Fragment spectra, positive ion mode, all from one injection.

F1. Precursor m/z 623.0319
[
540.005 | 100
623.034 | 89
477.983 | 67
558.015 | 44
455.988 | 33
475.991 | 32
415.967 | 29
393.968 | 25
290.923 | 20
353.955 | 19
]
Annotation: Formula: undetermined. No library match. RT 9.6 min.

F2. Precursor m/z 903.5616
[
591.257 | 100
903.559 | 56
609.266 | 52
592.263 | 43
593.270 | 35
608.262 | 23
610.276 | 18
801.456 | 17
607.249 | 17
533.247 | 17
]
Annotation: Ion C55H75N4O7+, likely [M+H]+ of C55H74N4O7; structure open. RT 9.9 min.
Assigned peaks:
  591.257 C35H35N4O5+
  608.262 C37H38NO7+
  610.276 C35H38N4O6+•
  801.456 C49H61N4O6+
  903.559 C55H75N4O7+ precursor

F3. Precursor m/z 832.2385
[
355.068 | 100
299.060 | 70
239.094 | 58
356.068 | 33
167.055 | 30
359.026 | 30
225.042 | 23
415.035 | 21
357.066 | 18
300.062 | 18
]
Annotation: Likely siloxane background ion. RT 10.3 min.

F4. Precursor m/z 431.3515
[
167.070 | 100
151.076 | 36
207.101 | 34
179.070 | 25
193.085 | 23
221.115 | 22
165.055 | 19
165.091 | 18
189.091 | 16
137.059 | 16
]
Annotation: Ion C28H47O3+, likely [M+H]+ of C28H46O3; structure open. RT 9.2 min.
Ranked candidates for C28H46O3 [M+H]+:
  CC1=C(C)C2=C(CCC(C)(CCCC(C)CCCC(C)CCCC(C)C)O2)C(=O)C1=O 0.11
  CC(=CCC1=C(O)C(C)=C(C)C(=O)C1=O)CCCC(C)CCCC(C)CCCC(C)C 0.06
  Cc1c(O)cc2c(c1C)OC(C)(CCCC(C)CCCC(C)CCCC(C)C)CC2=O 0.05
  Cc1c(O)cc2c(c1C=O)OC(C)(CCCC(C)CCCC(C)CCCC(C)C)CC2 0.03
  something else 0.75
Assigned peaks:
  137.059 C8H9O2+
  151.076 C9H11O2+
  165.055 C9H9O3+
  165.091 C10H13O2+
  167.070 C9H11O3+
  179.070 C10H11O3+
  189.091 C12H13O2+
  193.085 C11H13O3+
  207.101 C12H15O3+

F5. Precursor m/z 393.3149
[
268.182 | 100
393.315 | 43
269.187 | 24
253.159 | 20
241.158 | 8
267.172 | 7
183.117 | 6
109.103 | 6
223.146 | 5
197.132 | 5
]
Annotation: Tentative composition C28H41O+. This scan alone may not settle the call. RT 9.0 min.
Ranked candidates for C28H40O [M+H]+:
  Ergosta-4,6,8(14),22-tetraen-3-one, CC(C)C(C)C=CC(C)C1CCC2=C3C=CC4=CC(=O)CCC4(C)C3CCC21C 0.34
  C=C1C(=CC=C2CCCC3(C)C2CCC3C(C)C=CC=CC=O)CC(C)CC1C 0.05
  something else 0.61
Assigned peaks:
  183.117 C14H15+
  197.132 C15H17+
  241.158 C17H21O+
  253.159 C18H21O+
  268.182 C19H24O+•
  393.315 C28H41O+ precursor

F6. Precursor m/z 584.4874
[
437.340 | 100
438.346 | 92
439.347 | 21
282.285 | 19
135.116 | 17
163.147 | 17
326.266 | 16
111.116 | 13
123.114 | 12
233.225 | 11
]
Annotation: The ion is C34H66NO6+. This scan alone may not settle the call. Some main peaks are unassigned, so the spectrum may be mixed. RT 9.3 min.

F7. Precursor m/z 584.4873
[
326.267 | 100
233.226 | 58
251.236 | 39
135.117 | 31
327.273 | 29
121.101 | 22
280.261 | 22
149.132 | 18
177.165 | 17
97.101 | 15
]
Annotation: Ion C34H66NO6+, likely [M+H]+ of C34H65NO6; structure open. Likely class: Carboxylic acids and derivatives. RT 9.2 min.
Ranked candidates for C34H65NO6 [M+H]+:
  CC(C)CCCCCCCCCCCC(CC(=O)NCC(=O)O)OC(=O)CC(O)CCCCCCCCCC(C)C (in silico) 0.19
  something else 0.81
Assigned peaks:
  97.101 C7H13+
  121.101 C9H13+
  135.117 C10H15+
  149.132 C11H17+
  233.226 C17H29+
  251.236 C17H31O+
  326.267 C19H36NO3+

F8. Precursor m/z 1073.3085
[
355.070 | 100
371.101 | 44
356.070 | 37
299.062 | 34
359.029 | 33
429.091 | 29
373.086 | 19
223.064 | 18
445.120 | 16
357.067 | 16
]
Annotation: Likely siloxane background ion. RT 9.8 min.

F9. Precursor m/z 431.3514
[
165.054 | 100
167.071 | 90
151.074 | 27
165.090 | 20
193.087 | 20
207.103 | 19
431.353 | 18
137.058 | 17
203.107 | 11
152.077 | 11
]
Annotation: Tentative composition C28H47O3+. This scan alone may not settle the call. RT 9.0 min.
Assigned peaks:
  165.054 C9H9O3+
  165.090 C10H13O2+
  167.071 C9H11O3+
  203.107 C13H15O2+
  431.353 C28H47O3+ precursor

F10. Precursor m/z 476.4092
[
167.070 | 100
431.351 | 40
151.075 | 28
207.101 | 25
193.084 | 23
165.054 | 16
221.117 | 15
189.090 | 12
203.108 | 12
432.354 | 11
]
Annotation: Tentative composition C30H54NO3+. This scan alone may not settle the call. RT 9.2 min.
Assigned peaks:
  151.075 C9H11O2+
  165.054 C9H9O3+
  167.070 C9H11O3+
  207.101 C12H15O3+
  221.117 C13H17O3+
  431.351 C28H47O3+ loss of C2H7N

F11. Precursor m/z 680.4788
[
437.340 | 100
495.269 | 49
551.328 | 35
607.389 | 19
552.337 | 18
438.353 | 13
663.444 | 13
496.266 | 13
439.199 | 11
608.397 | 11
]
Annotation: Tentative composition C42H67NO4P+. RT 10.3 min.

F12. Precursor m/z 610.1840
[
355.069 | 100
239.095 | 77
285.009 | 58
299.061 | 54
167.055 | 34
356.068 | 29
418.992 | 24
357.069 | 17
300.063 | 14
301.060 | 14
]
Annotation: Likely siloxane background ion. This scan alone may not settle the call. RT 10.1 min.

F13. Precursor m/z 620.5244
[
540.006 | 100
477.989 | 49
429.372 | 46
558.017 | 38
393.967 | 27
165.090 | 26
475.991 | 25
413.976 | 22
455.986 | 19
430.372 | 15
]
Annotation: Tentative composition C38H70NO5+. Some main peaks are unassigned, so the spectrum may be mixed. RT 8.9 min.

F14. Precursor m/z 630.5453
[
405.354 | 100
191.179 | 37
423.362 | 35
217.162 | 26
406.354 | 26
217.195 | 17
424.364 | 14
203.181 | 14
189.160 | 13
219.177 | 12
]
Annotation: Tentative composition C40H72NO4+. This scan alone may not settle the call. Some main peaks are unassigned, so the spectrum may be mixed. RT 10.1 min.

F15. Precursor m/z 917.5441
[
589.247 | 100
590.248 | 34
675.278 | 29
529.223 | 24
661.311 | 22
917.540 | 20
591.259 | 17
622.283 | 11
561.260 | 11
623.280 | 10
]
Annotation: Tentative composition C55H73N4O8+. This scan alone may not settle the call. RT 10.1 min.
Assigned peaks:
  561.260 C32H37N2O7+
  589.247 C35H33N4O5+
  591.259 C35H35N4O5+
  661.311 C40H43N3O6+•
  675.278 C39H39N4O7+
  917.540 C55H73N4O8+ precursor

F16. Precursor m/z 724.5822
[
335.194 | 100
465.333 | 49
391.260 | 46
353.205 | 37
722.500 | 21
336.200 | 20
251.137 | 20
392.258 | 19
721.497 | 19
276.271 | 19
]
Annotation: Tentative formulas, best first: C39H83NO8P+, score 0.14. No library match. RT 9.0 min.

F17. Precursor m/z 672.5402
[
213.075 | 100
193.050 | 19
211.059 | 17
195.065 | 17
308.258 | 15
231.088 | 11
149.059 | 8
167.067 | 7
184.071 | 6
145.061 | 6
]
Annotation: Tentative composition C38H74NO8+. RT 9.3 min.
Assigned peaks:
  149.059 C9H9O2+
  193.050 C10H9O4+
  195.065 C10H11O4+
  211.059 C10H11O5+
  213.075 C10H13O5+
  231.088 C13H13NO3+•
  308.258 C19H34NO2+

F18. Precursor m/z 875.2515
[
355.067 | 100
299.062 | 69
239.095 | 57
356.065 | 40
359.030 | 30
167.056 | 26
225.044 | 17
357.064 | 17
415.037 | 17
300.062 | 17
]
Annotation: Likely siloxane background ion. RT 10.3 min.

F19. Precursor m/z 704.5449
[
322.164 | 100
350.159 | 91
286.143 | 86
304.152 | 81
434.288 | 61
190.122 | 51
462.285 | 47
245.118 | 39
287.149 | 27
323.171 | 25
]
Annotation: Tentative formulas, best first: C42H74NO7+, score 0.83. Top candidate: [M+H]+ of C42H73NO7. Under C42H74NO7+: fragment formulas: 462.285 C26H40NO6+, 434.288 C25H40NO5+, 350.159 C18H24NO6+, 322.164 C17H24NO5+, 304.152 C17H22NO4+, 286.143 C17H20NO3+, 245.118 C15H17O3+, 190.122 C12H16NO+. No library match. RT 10.1 min.

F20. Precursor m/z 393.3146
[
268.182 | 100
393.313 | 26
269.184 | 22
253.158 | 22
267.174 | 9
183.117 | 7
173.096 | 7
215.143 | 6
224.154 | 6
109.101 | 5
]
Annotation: Tentative composition C28H41O+. This scan alone may not settle the call. RT 9.0 min.
Ranked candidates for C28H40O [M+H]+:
  Ergosta-4,6,8(14),22-tetraen-3-one, CC(C)C(C)C=CC(C)C1CCC2=C3C=CC4=CC(=O)CCC4(C)C3CCC21C 0.34
  C=C1C(=CC=C2CCCC3(C)C2CCC3C(C)C=CC=CC=O)CC(C)CC1C 0.05
  something else 0.61
Assigned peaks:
  109.101 C8H13+
  173.096 C12H13O+
  183.117 C14H15+
  215.143 C15H19O+
  253.158 C18H21O+
  267.174 C19H23O+
  268.182 C19H24O+•
  393.313 C28H41O+ precursor

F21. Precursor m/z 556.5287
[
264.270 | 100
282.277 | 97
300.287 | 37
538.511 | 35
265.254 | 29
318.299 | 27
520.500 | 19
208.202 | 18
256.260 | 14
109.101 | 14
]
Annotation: Tentative composition C34H70NO4+. The call may need more than this one scan. RT 9.5 min.

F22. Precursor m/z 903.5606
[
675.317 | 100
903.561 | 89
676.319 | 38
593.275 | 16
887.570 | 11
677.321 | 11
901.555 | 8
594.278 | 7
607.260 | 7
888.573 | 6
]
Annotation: Ion C55H75N4O7+, likely [M+H]+ of C55H74N4O7; structure open. This scan alone may not settle the call. RT 10.3 min.
Ranked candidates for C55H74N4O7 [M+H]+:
  CCC1=C(C)C2=NC1=CC1=C(C)C3=C(O)C(O)(C(=O)OC)C(=C4NC(=CC5=NC(=C2)C(C(C)=O)=C5C)C(C)C4CCC(=O)OCC=C(C)CCCC(C)CCCC(C)CCCC(C)C)C3=N1 0.05
  C=Cc1c(C)c2cc3nc(c4c5nc(cc6[nH]c(cc1[nH]2)c(C)c6CC)C(C)=C5C(=O)OC4(O)C(=O)OC)C(CCC(=O)OCC=C(C)CCCC(C)CCCC(C)CCCC(C)C)C3C 0.05
  something else 0.90
Assigned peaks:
  593.275 C35H37N4O5+
  675.317 C40H43N4O6+

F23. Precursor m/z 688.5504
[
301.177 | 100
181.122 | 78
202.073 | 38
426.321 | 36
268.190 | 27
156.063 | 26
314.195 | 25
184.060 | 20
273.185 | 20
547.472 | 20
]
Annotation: Formula: undetermined. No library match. RT 9.3 min.

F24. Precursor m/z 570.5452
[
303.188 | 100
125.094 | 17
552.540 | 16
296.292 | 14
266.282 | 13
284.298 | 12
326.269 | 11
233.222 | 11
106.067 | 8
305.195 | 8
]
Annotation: Tentative composition C35H72NO4+. Some main peaks are unassigned, so the spectrum may be mixed. RT 9.7 min.

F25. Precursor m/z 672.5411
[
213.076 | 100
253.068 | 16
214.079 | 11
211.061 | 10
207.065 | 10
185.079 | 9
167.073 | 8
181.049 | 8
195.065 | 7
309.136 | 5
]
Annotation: Tentative composition C38H74NO8+. RT 9.3 min.
Assigned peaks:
  181.049 C9H9O4+
  195.065 C10H11O4+
  207.065 C11H11O4+
  213.076 C10H13O5+

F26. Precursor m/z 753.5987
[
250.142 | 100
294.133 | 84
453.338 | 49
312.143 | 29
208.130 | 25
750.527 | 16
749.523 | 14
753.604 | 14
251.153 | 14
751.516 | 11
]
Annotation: Tentatively the lipid HexCer 37:4;O2 (C43H77NO8, [M+NH4]+). This scan alone may not settle the call. RT 9.3 min.
Assigned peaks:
  251.153 C17H19N2+
  294.133 C15H20NO5+
  312.143 C15H22NO6+
  753.604 C43H81N2O8+ precursor

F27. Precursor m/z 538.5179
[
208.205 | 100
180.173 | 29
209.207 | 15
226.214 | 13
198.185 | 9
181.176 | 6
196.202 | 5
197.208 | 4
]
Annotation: Tentative composition C34H68NO3+. Likely class: Sphingolipids. This scan alone may not settle the call. RT 9.9 min.
Assigned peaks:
  198.185 C12H24NO+
  208.205 C14H26N+

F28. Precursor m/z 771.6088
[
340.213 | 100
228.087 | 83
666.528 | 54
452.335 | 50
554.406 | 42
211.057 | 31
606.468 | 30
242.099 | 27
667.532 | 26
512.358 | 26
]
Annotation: Ion C43H83N2O9+, likely [M+NH4]+ of C43H79NO9; structure open. RT 9.2 min.
Assigned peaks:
  228.087 C10H14NO5+
  340.213 C18H30NO5+
  452.335 C26H46NO5+
  512.358 C28H50NO7+
  554.406 C31H56NO7+
  666.528 C39H72NO7+

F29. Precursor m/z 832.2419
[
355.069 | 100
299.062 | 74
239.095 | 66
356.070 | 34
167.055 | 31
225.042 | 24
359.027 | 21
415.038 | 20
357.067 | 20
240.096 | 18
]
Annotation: Likely siloxane background ion. RT 10.2 min.

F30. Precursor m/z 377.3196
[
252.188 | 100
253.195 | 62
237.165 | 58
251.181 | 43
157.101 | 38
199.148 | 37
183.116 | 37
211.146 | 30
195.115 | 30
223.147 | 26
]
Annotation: Tentative composition C28H41+. RT 9.0 min.
Ranked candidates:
  CC(C)C(C)C=CC(C)C1CC=C2C3=C(CCC21C)C1(C)CCC(O)CC1=CC3 as [M+H-H2O]+ 0.08
  CC(C)C(C)C=CC(C)C1CCC2C3=CC=C4C=CCCC4(C)C3=CCC21C as [M+H]+ 0.07
  something else 0.85
Assigned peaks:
  157.101 C12H13+
  183.116 C14H15+
  199.148 C15H19+
  237.165 C18H21+
  252.188 C19H24+•
  253.195 C19H25+

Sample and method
Organism: Atta texana
Mass spectrometer: maXis
Study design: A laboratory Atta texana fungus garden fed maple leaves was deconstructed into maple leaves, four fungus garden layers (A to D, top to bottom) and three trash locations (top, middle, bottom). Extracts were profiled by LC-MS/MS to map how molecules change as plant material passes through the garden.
Setting: trash location TT
Method: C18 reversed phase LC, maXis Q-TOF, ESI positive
Extract: dichloromethane-methanol (2:1)
Material: ant trash material
Dataset: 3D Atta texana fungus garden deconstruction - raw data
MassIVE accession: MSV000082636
